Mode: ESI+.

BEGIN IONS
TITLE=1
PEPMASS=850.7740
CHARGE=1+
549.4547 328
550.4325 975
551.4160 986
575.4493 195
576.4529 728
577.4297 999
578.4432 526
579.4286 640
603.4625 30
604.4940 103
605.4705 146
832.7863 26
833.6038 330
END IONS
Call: Tentative composition C53H102NO6+. What was isolated is the M+2 isotope of that ion. RT 1656 s.

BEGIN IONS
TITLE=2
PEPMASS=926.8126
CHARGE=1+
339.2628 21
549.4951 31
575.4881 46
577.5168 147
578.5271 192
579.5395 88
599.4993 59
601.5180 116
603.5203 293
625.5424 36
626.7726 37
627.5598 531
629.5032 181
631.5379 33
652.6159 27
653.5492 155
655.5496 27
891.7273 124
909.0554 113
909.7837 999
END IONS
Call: Tentative composition C59H108NO6+. A better scan would help confirm this. RT 1666 s.

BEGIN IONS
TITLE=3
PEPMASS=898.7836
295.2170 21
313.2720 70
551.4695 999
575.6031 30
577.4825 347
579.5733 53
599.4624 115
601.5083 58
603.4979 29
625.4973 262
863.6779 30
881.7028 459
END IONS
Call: Tentative composition C57H104NO6+. Likely class: Glycerolipids. (p = 0.84). RT 1662 s.
Peaks:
551.4695 C37H61NO2+•
577.4825 C36H65O5+
579.5733 C38H75O3+

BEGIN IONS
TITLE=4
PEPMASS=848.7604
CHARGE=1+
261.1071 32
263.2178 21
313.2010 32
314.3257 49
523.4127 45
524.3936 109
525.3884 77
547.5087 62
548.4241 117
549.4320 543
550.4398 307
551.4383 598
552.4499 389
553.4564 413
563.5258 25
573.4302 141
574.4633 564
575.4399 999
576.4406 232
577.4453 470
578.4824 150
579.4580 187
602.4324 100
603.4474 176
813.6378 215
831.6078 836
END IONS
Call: Tentative composition C53H100NO6+. What was isolated is the M+2 isotope of that ion. RT 1649 s.

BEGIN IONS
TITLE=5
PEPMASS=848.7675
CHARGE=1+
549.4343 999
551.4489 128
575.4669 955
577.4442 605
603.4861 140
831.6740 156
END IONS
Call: Tentative composition C53H102NO6+. A better scan would help confirm this. Some main peaks are unassigned, so the spectrum may be mixed. RT 1658 s.

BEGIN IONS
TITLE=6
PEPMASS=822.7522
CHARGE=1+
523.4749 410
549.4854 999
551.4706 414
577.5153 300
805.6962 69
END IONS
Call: The ion is C51H100NO6+. A better scan would help confirm this. RT 1664 s.

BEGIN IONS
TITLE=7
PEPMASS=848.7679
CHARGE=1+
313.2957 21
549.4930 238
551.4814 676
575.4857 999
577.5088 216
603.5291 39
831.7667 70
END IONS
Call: The ion is C53H102NO6+. A better scan would help confirm this. RT 1668 s.

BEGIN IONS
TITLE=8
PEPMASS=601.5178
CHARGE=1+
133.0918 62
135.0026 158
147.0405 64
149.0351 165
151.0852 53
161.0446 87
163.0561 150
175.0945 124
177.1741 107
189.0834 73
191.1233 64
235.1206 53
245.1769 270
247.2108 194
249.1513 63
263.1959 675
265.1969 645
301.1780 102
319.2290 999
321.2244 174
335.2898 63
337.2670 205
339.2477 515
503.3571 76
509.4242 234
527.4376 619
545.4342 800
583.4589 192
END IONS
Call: Tentative composition C39H69O4+. A better scan would help confirm this. Some main peaks are unassigned, so the spectrum may be mixed. RT 1662 s.

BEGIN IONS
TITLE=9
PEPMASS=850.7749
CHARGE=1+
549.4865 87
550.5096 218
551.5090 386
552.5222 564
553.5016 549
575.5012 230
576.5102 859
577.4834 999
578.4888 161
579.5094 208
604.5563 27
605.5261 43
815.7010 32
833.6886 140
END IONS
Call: Tentative composition C53H102NO6+. What was isolated is the M+2 isotope of that ion. RT 1666 s.

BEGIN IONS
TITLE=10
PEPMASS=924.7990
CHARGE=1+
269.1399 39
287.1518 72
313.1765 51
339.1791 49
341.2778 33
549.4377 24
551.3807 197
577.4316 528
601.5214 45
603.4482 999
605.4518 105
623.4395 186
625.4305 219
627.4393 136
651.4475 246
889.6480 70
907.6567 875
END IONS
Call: The ion is C59H106NO6+. A better scan would help confirm this. Some main peaks are unassigned, so the spectrum may be mixed. RT 1658 s.

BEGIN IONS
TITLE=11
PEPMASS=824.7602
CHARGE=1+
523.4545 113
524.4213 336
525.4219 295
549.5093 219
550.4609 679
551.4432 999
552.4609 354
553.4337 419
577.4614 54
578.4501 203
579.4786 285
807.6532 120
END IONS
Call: Tentative composition C51H100NO6+. What was isolated is the M+2 isotope of that ion. RT 1666 s.

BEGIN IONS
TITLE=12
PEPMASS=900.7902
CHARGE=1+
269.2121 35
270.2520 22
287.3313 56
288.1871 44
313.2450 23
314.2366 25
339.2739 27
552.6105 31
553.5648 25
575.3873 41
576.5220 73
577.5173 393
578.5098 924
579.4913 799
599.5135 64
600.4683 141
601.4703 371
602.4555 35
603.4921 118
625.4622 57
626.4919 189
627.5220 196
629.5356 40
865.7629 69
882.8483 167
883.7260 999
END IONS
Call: The ion is C57H104NO6+. What was isolated is the M+2 isotope of that ion. RT 1655 s.

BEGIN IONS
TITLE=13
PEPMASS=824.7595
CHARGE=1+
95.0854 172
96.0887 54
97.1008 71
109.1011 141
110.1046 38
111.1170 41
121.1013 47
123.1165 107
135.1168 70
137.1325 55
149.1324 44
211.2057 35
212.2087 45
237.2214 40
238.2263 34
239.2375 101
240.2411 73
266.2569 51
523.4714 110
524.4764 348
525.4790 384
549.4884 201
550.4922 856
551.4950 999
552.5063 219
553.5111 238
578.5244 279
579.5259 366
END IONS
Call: The ion is C51H100NO6+. What was isolated is the M+2 isotope of that ion. RT 1656 s.

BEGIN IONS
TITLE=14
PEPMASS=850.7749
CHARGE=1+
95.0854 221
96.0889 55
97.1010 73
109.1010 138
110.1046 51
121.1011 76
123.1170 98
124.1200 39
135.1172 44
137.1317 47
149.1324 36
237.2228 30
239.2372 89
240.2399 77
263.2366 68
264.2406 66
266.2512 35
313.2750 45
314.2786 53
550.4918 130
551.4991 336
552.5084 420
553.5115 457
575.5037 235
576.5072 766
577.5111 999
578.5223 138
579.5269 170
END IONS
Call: The ion is C53H102NO6+. What was isolated is the M+2 isotope of that ion. RT 1665 s.

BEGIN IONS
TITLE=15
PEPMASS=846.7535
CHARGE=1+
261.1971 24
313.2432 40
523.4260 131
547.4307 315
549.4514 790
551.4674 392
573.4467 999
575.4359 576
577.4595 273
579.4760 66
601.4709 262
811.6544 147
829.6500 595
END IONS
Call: Tentative composition C53H100NO6+. Some main peaks are unassigned, so the spectrum may be mixed. RT 1653 s.

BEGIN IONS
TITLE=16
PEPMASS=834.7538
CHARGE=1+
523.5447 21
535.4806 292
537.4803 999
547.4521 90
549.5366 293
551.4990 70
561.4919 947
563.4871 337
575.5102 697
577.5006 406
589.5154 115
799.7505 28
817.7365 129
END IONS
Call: The ion is C52H100NO6+. A better scan would help confirm this. RT 1650 s.

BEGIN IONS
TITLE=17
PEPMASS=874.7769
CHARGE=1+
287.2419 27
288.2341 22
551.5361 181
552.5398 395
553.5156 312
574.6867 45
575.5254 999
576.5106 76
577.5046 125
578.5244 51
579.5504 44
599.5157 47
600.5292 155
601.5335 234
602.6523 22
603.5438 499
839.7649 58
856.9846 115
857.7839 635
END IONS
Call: Tentative composition C55H102NO6+. What was isolated is the M+2 isotope of that ion. RT 1653 s.

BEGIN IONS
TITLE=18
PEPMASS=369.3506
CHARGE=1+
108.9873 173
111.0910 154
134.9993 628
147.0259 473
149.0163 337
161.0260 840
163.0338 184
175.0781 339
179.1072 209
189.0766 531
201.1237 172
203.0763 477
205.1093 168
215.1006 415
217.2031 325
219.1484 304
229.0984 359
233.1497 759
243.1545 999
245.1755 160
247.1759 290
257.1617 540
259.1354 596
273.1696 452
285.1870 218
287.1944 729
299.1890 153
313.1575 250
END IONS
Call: The ion is C27H45+. A better scan would help confirm this. Some main peaks are unassigned, so the spectrum may be mixed. RT 1655 s.

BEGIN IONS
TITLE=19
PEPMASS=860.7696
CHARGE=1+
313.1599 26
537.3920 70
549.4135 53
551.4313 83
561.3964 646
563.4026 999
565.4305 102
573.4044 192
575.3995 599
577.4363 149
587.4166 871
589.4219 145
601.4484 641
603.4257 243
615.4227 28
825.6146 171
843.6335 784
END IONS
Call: Tentative composition C54H102NO6+. Some main peaks are unassigned, so the spectrum may be mixed. RT 1652 s.

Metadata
Source: Homo sapiens
Instrument: LTQ Velos ETD
Material: blood plasma
Method: LC-MS/MS lipidomics positive mode
Clinical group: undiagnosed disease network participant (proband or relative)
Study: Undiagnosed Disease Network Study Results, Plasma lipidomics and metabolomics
